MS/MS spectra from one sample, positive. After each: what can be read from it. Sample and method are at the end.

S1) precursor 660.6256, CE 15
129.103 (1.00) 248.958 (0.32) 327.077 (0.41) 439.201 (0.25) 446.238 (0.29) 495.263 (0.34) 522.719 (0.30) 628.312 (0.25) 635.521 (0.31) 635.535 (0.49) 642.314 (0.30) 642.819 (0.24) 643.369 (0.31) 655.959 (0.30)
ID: No formula scored well. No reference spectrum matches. The spectrum may be mixed. Eluted at 889 s.

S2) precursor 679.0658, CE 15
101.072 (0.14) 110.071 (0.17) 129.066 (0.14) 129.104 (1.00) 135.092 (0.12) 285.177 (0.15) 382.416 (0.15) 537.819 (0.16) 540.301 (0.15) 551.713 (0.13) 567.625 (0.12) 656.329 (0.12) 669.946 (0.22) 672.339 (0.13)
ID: By mass alone: 135.092 C8H11N2+, 129.066 C5H9N2O2+, 101.072 C4H9N2O+. No formula scored well. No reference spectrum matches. The spectrum may be mixed. Eluted at 874 s.

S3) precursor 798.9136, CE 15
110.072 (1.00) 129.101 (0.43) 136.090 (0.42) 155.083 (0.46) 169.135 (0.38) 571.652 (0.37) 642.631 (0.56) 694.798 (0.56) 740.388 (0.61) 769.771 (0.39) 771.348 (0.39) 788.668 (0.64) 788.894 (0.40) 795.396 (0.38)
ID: By mass alone: 169.135 C9H17N2O+, 110.072 C5H8N3+. Commonly read as 110.072 (histidine immonium), though other structures fit. No formula scored well. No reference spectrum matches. The spectrum may be mixed. Eluted at 890 s.

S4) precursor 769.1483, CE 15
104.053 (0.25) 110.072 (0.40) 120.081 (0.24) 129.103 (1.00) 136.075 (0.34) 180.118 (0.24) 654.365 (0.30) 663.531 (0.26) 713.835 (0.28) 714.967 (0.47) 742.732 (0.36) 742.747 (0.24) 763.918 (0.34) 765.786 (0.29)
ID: By mass alone: 129.103 C6H13N2O+, 120.081 C8H10N+, 110.072 C5H8N3+. Commonly read as 120.081 (phenylalanine immonium), 110.072 (histidine immonium), though other structures fit. No formula scored well. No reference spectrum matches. The spectrum may be mixed. Eluted at 901 s.

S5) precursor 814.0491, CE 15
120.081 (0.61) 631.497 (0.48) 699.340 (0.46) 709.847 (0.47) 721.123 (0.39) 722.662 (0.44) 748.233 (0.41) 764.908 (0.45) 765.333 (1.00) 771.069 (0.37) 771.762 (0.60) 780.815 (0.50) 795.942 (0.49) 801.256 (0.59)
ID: By mass alone: 120.081 C8H10N+. Commonly read as 120.081 (phenylalanine immonium), though other structures fit. No formula scored well. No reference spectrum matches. The spectrum may be mixed. Eluted at 908 s.

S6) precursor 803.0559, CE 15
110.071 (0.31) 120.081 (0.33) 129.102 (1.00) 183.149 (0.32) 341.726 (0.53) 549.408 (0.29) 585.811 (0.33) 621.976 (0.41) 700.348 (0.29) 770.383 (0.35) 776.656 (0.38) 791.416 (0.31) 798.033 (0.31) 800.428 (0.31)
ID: By mass alone: 129.102 C6H13N2O+, 120.081 C8H10N+. Commonly read as 120.081 (phenylalanine immonium), though other structures fit. No formula scored well. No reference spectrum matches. The spectrum may be mixed. Eluted at 881 s.

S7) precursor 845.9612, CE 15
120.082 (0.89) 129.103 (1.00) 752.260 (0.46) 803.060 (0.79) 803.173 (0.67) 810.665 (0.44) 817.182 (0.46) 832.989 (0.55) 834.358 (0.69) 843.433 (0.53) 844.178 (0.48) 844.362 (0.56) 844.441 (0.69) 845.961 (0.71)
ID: Likely multiply charged ion. This ion alone may not settle the call. The spectrum may be mixed. Eluted at 886 s.

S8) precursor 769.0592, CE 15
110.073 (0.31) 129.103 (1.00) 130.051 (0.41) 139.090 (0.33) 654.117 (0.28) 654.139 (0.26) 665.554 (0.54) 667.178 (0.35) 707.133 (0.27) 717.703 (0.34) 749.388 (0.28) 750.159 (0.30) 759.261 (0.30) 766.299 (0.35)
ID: By mass alone: 129.103 C6H13N2O+. No formula scored well. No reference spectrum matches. The spectrum may be mixed. Eluted at 874 s.

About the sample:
Mass spectrometer: Waters SYNAPT G2-S
